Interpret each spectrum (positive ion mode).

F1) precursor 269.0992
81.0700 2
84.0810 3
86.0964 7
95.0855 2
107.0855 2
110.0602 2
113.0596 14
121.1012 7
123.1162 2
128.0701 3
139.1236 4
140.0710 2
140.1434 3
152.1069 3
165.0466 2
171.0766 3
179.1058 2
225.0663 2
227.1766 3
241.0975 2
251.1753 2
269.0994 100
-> Fragments with one fitting formula: 113.0596 C6H9O2+, 110.0602 C6H8NO+, 107.0855 C8H11+, 95.0855 C7H11+, 86.0964 C5H12N+, 84.0810 C5H10N+, 81.0700 C6H9+. Retention time: 2.5 min.

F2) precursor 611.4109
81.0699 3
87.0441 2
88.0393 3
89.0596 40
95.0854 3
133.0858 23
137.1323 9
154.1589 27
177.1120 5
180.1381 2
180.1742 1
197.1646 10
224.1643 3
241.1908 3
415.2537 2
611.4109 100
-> Fragments with one fitting formula: 154.1589 C10H20N+, 137.1323 C10H17+, 133.0858 C6H13O3+, 95.0854 C7H11+, 89.0596 C4H9O2+, 88.0393 C3H6NO2+, 87.0441 C4H7O2+, 81.0699 C6H9+. Candidate ion formulas, none certain: C29H59N2O11+ 0.30. Retention time: 2.6 min.

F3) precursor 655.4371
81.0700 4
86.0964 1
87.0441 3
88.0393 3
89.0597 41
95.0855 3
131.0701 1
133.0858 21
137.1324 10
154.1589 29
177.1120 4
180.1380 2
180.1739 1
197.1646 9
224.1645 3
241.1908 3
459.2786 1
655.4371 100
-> Fragments with one fitting formula: 154.1589 C10H20N+, 137.1324 C10H17+, 133.0858 C6H13O3+, 95.0855 C7H11+, 89.0597 C4H9O2+, 88.0393 C3H6NO2+, 87.0441 C4H7O2+, 81.0700 C6H9+. Candidate ion formulas, none certain: C31H63N2O12+ 0.17. Retention time: 2.6 min.

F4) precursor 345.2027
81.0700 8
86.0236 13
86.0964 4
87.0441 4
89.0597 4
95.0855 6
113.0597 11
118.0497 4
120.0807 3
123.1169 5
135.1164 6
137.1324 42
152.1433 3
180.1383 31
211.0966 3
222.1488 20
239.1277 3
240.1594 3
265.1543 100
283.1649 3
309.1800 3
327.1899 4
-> Candidate ion formulas, none certain: C16H29N2O6+ 0.58. The first would be C16H28N2O6 as [M+H]+. Under C16H29N2O6+: fragment formulas: 265.1543 C14H21N2O3+, 222.1488 C13H20NO2+, 180.1383 C11H18NO+, 137.1324 C10H17+, 135.1164 C10H15+, 123.1169 C9H15+, 113.0597 C6H9O2+, 95.0855 C7H11+, 87.0441 C4H7O2+, 86.0236 C3H4NO2+, 81.0700 C6H9+. Retention time: 2.6 min.

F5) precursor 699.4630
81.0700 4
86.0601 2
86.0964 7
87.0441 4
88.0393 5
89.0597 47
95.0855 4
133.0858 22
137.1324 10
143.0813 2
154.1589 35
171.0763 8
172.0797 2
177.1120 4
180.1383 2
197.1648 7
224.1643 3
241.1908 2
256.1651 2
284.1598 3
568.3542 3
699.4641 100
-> Fragments with one fitting formula: 171.0763 C7H11N2O3+, 154.1589 C10H20N+, 137.1324 C10H17+, 133.0858 C6H13O3+, 95.0855 C7H11+, 89.0597 C4H9O2+, 88.0393 C3H6NO2+, 87.0441 C4H7O2+, 86.0964 C5H12N+, 86.0601 C4H8NO+, 81.0700 C6H9+. Candidate ion formulas, none certain: C33H67N2O13+ 0.19; C34H63N6O9+ 0.08. Retention time: 2.7 min.

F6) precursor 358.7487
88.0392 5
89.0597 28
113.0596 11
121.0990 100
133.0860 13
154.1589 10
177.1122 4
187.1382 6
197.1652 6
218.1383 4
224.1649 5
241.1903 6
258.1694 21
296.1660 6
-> Fragments with one fitting formula: 154.1589 C10H20N+, 133.0860 C6H13O3+, 113.0596 C6H9O2+, 89.0597 C4H9O2+, 88.0392 C3H6NO2+. Retention time: 2.7 min.

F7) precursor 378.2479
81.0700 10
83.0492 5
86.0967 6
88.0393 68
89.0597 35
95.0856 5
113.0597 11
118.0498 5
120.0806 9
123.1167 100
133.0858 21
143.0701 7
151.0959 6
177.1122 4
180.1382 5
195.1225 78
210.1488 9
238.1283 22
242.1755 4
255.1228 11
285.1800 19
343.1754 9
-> Ion formula probably C18H36NO7+. Estimated probability 0.82. Retention time: 2.7 min.
Annotated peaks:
81.0700 = C6H9+
83.0492 = C5H7O+
86.0967 = C5H12N+
88.0393 = C3H6NO2+
89.0597 = C4H9O2+
95.0856 = C7H11+
113.0597 = C6H9O2+
118.0498 = C4H8NO3+
120.0806 = C8H10N+
123.1167 = C9H15+
133.0858 = C6H13O3+
143.0701 = C7H11O3+
151.0959 = C6H15O4+
177.1122 = C8H17O4+
180.1382 = C11H18NO+
195.1225 = C8H19O5+
238.1283 = C9H20NO6+
242.1755 = C13H24NO3+

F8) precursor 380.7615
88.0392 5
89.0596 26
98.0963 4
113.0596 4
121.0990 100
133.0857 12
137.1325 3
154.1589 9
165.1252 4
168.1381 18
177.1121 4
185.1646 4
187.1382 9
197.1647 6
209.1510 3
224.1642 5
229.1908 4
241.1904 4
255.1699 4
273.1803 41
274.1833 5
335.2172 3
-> Fragments with one fitting formula: 168.1381 C10H18NO+, 154.1589 C10H20N+, 133.0857 C6H13O3+, 89.0596 C4H9O2+, 88.0392 C3H6NO2+. Retention time: 2.7 min.

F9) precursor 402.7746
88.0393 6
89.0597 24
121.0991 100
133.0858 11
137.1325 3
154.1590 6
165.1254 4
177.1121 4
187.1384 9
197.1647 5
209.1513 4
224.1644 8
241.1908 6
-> Fragments with one fitting formula: 154.1590 C10H20N+, 133.0858 C6H13O3+, 89.0597 C4H9O2+, 88.0393 C3H6NO2+. Retention time: 2.7 min.

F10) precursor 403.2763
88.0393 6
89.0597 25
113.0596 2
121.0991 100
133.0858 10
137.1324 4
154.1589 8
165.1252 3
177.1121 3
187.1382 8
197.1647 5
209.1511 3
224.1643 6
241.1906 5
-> Fragments with one fitting formula: 154.1589 C10H20N+, 133.0858 C6H13O3+, 89.0597 C4H9O2+, 88.0393 C3H6NO2+. Retention time: 2.7 min.

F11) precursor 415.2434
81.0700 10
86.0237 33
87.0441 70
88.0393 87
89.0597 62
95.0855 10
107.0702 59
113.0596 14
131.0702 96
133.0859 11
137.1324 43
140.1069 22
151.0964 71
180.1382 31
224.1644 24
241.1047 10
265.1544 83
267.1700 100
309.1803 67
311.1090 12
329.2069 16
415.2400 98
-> Candidate ion formulas, none certain: C20H35N2O7+ 0.70. Under C20H35N2O7+: fragments: 329.2069 C16H29N2O5+, 309.1803 C16H25N2O4+, 267.1700 C14H23N2O3+, 265.1544 C14H21N2O3+, 224.1644 C13H22NO2+, 180.1382 C11H18NO+, 151.0964 C6H15O4+, 140.1069 C8H14NO+, 137.1324 C10H17+, 133.0859 C6H13O3+, 131.0702 C6H11O3+, 113.0596 C6H9O2+, 107.0702 C4H11O3+, 95.0855 C7H11+, 89.0597 C4H9O2+, 88.0393 C3H6NO2+, 87.0441 C4H7O2+, 86.0237 C3H4NO2+, 81.0700 C6H9+. Retention time: 2.7 min.

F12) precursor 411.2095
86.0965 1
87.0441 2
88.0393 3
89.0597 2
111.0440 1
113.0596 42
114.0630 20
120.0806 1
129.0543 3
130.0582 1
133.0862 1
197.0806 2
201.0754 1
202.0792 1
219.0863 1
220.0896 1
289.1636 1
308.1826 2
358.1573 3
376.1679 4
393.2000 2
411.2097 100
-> Ion formula probably C18H32N2NaO7+. Another ion of the same compound would help confirm this. Estimated probability 0.87. Retention time: 2.7 min.
Annotated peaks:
87.0441 = C4H7O2+
88.0393 = C3H6NO2+
113.0596 = C6H9O2+
129.0543 = C6H9O3+
308.1826 = C15H27NNaO4+
393.2000 = C18H30N2NaO6+ (loss of H2O)
411.2097 = C18H32N2NaO7+ (precursor)

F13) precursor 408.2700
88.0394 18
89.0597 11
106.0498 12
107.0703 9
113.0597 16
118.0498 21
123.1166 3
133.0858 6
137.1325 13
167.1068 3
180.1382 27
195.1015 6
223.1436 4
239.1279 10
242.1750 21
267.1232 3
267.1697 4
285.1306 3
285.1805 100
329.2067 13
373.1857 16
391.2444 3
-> Fragments with one fitting formula: 137.1325 C10H17+, 133.0858 C6H13O3+, 118.0498 C4H8NO3+, 113.0597 C6H9O2+, 107.0703 C4H11O3+, 106.0498 C3H8NO3+, 89.0597 C4H9O2+, 88.0394 C3H6NO2+. Retention time: 2.8 min.

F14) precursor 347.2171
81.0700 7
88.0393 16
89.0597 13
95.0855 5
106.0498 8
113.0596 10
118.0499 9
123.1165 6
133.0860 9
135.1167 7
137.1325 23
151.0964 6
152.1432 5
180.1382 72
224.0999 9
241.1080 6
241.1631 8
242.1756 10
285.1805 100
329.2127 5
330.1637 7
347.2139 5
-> Tentatively CC1(C)CC(NC(=O)OCCO)CC(C)(CNC(=O)OCCO)C1 (C16H30N2O6, [M+H]+). Estimated probability 0.61. Retention time: 2.8 min.
Possible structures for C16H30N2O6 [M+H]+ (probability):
CC1(C)CC(NC(=O)OCCO)CC(C)(CNC(=O)OCCO)C1, p=61%
other, p=39%
Annotated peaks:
81.0700 = C6H9+
88.0393 = C3H6NO2+
89.0597 = C4H9O2+
95.0855 = C7H11+
106.0498 = C3H8NO3+
113.0596 = C6H9O2+
118.0499 = C4H8NO3+
123.1165 = C9H15+
133.0860 = C6H13O3+
135.1167 = C10H15+
137.1325 = C10H17+
151.0964 = C6H15O4+
152.1432 = C10H18N+
180.1382 = C11H18NO+
242.1756 = C13H24NO3+
285.1805 = C14H25N2O4+ (loss of C2H6O2)
347.2139 = C16H31N2O6+ (precursor)

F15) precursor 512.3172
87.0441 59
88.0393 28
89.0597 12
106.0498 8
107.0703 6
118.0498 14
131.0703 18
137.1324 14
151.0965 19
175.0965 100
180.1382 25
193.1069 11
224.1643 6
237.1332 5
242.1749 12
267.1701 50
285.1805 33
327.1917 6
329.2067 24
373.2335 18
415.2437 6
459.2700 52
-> Fragments with one fitting formula: 151.0965 C6H15O4+, 137.1324 C10H17+, 131.0703 C6H11O3+, 118.0498 C4H8NO3+, 107.0703 C4H11O3+, 106.0498 C3H8NO3+, 89.0597 C4H9O2+, 88.0393 C3H6NO2+, 87.0441 C4H7O2+. Retention time: 2.8 min.

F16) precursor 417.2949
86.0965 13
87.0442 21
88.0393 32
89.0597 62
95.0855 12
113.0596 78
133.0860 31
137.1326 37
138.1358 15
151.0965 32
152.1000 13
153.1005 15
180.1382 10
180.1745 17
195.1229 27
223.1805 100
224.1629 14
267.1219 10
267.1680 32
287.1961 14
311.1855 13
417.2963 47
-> Fragments with one fitting formula: 151.0965 C6H15O4+, 137.1326 C10H17+, 133.0860 C6H13O3+, 113.0596 C6H9O2+, 95.0855 C7H11+, 89.0597 C4H9O2+, 88.0393 C3H6NO2+, 87.0442 C4H7O2+, 86.0965 C5H12N+. Candidate ion formulas, none certain: C21H41N2O6+ 0.39. Retention time: 2.8 min.

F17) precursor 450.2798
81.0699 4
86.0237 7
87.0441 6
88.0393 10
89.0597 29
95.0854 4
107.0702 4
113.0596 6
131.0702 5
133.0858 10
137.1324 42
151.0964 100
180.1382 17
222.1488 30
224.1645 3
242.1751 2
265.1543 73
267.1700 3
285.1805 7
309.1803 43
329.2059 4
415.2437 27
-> Precursor loses H2O + NH3 to 415.2437. Fragments with one fitting formula: 151.0964 C6H15O4+, 137.1324 C10H17+, 133.0858 C6H13O3+, 113.0596 C6H9O2+, 89.0597 C4H9O2+, 88.0393 C3H6NO2+, 87.0441 C4H7O2+, 86.0237 C3H4NO2+. Retention time: 2.8 min.

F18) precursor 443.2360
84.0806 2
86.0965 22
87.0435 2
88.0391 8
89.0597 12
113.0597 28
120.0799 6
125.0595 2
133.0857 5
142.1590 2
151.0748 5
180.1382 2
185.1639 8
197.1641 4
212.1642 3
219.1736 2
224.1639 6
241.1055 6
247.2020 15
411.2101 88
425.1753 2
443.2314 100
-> Precursor loses CH4O to 411.2101. Fragments with one fitting formula: 133.0857 C6H13O3+, 113.0597 C6H9O2+, 89.0597 C4H9O2+, 88.0391 C3H6NO2+, 86.0965 C5H12N+. Retention time: 2.9 min.

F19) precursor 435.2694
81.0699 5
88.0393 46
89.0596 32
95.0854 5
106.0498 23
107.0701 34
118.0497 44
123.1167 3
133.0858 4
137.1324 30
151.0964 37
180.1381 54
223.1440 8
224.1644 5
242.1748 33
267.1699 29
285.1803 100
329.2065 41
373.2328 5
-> Ion formula probably C20H39N2O8+. Estimated probability 0.73. Retention time: 2.9 min.
Annotated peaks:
81.0699 = C6H9+
88.0393 = C3H6NO2+
89.0596 = C4H9O2+
95.0854 = C7H11+
106.0498 = C3H8NO3+
107.0701 = C4H11O3+
118.0497 = C4H8NO3+
133.0858 = C6H13O3+
137.1324 = C10H17+
151.0964 = C6H15O4+
180.1381 = C11H18NO+
223.1440 = C12H19N2O2+
224.1644 = C13H22NO2+
242.1748 = C13H24NO3+
285.1803 = C14H25N2O4+
329.2065 = C16H29N2O5+
373.2328 = C18H33N2O6+ (loss of C2H6O2)

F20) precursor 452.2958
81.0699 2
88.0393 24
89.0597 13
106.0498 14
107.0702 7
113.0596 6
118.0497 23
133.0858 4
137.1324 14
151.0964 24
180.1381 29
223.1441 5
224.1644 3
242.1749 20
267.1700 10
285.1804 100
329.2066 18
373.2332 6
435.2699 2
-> Ion formula probably C20H42N3O8+. Another ion of the same compound would help confirm this. Estimated probability 0.69. Retention time: 2.9 min.
Annotated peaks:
88.0393 = C3H6NO2+
89.0597 = C4H9O2+
106.0498 = C3H8NO3+
107.0702 = C4H11O3+
113.0596 = C6H9O2+
118.0497 = C4H8NO3+
133.0858 = C6H13O3+
137.1324 = C10H17+
151.0964 = C6H15O4+
180.1381 = C11H18NO+
223.1441 = C12H19N2O2+
242.1749 = C13H24NO3+
373.2332 = C18H33N2O6+ (loss of C2H9NO2)

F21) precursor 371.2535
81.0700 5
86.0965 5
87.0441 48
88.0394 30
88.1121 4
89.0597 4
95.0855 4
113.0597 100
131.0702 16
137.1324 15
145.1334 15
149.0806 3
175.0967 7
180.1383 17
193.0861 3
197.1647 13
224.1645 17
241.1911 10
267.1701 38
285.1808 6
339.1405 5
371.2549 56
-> Ion formula probably C19H35N2O5+. Estimated probability 0.84. Retention time: 2.9 min.
Annotated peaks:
81.0700 = C6H9+
86.0965 = C5H12N+
87.0441 = C4H7O2+
88.0394 = C3H6NO2+
113.0597 = C6H9O2+
131.0702 = C6H11O3+
137.1324 = C10H17+
145.1334 = C7H17N2O+
175.0967 = C8H15O4+
180.1383 = C11H18NO+
197.1647 = C11H21N2O+
224.1645 = C13H22NO2+
241.1911 = C13H25N2O2+
267.1701 = C14H23N2O3+
285.1808 = C14H25N2O4+ (loss of C5H10O)
371.2549 = C19H35N2O5+ (precursor)

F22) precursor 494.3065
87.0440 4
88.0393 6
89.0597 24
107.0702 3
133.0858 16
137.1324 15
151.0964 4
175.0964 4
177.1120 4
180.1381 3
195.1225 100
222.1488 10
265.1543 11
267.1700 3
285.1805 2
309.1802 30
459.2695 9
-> Fragments with one fitting formula: 137.1324 C10H17+, 133.0858 C6H13O3+, 89.0597 C4H9O2+, 88.0393 C3H6NO2+. Candidate ion formulas, none certain: C22H44N3O9+ 0.08. Retention time: 2.9 min.

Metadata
Organism: Homo sapiens
Mass spectrometer: Q Exactive
Study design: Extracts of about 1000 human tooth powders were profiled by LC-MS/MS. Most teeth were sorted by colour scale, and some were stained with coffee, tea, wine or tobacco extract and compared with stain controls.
Material: tooth powder
Method: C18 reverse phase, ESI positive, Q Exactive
Extract: methanol-water (1:1)
Clinical group: no disease reported
Data set: phase2 1000 teeth
